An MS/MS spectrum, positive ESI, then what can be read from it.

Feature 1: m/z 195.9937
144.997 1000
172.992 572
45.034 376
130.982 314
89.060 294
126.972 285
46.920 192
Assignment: Likely inorganic or metal-containing ion. This scan alone may not settle the call. Estimated probability 0.78. The spectrum may be mixed. It comes off at 1.0 min. CE 30.

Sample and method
Instrument: Thermo Orbitrap Exploris 120
Group: thermophile
Strain: isolate CR2
Treatment: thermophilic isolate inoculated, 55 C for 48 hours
Material: sterilized milk culture
Method: positive ion mode
Sample: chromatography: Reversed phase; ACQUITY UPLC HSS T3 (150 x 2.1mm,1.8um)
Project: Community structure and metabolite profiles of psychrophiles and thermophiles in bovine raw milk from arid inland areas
